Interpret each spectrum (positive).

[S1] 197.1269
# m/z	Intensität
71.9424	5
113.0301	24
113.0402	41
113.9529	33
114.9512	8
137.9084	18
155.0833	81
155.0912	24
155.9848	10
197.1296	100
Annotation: Ion formula probably C10H17N2O2+. A better scan would help confirm this. Elutes at 169 s.

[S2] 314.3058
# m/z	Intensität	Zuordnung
72.0467	1
91.0568	2
92.0612	1
100.1131	6	C6H14N+
149.0233	2
150.0269	3
206.0865	1
268.3025	4
279.2378	1
286.3111	41	C18H40NO+ (loss of CO)
286.3572	1
296.2959	17	C19H38NO+ (loss of H2O)
297.2488	1
314.3053	100	C19H40NO2+ (precursor)
Annotation: Ion C19H40NO2+, likely [M+H]+ of C19H39NO2; structure open. A better scan would help confirm this. (p = 0.74). Elutes at 169 s.
Possible structures for C19H39NO2 [M+H]+ (probability): 13% N-(1-hydroxyoctadecan-2-yl)formamide, CCCCCCCCCCCCCCCCC(CO)NC=O; 87% not listed

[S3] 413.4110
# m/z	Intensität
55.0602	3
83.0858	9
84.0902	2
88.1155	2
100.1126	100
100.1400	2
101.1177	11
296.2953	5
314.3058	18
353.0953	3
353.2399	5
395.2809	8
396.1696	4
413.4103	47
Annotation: Small ions: 100.1126 C6H14N+, 83.0858 C6H11+. Candidate ion formulas, none certain: C25H53N2O2+ (50% of fragment height). Elutes at 170 s.

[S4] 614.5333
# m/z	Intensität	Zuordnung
100.1137	8
133.1022	7	C10H13+
245.2302	18
263.2379	33	C18H31O+
281.2489	100	C18H33O2+
299.2577	26	C18H35O3+
317.2695	70	C18H37O4+
415.2424	6
419.3621	10
429.2284	11
554.2618	21
561.4902	18	C36H65O4+ (loss of 2 H2O + NH3)
569.3541	9
579.5009	46	C36H67O5+ (loss of H2O + NH3)
597.3244	7
597.4679	7
597.5111	40	C36H69O6+ (loss of NH3)
614.5304	32	C36H72NO6+ (precursor)
Annotation: Ion C36H72NO6+, likely [M+NH4]+ of C36H68O6; structure open. (p = 0.88). Elutes at 171 s.

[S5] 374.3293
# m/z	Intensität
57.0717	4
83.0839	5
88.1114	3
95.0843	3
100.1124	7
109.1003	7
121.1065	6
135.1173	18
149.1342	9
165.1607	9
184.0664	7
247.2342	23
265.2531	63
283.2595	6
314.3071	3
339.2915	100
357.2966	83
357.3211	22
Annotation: Losses from the precursor: H2O + NH3 to 339.2915. Small ions: 135.1173 C10H15+, 100.1124 C6H14N+. Elutes at 172 s.

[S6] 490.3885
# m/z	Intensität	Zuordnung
83.0866	8	C6H11+
88.1149	4
100.1132	73	C6H14N+
391.2869	5	C24H39O4+ (loss of C6H13N)
407.2326	6
434.1591	3
447.2675	16
455.3416	3
473.1622	4
473.3289	9
490.3892	100	C30H52NO4+ (precursor)
Annotation: Ion formula probably C30H52NO4+. A better scan would help confirm this. (p = 0.87). Elutes at 172 s.

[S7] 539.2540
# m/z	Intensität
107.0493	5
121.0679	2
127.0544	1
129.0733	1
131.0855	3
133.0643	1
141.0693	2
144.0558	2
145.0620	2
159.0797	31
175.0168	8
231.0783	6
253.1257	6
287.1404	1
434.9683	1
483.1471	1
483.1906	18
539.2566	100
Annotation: Losses from the precursor: C4H8 to 483.1906. Small ions: 131.0855 C10H11+. Elutes at 173 s.

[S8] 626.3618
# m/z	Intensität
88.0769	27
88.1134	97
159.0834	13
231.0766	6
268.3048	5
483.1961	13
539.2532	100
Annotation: Small ions: 88.1134 C5H14N+, 88.0769 C4H10NO+. Elutes at 173 s.

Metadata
Species: Homo sapiens
Sample metadata: method: reversed-phase LC-MS, positive mode, QTOF; treatment: rest; material: plasma; clinical group: scleroderma with PAH
Dataset: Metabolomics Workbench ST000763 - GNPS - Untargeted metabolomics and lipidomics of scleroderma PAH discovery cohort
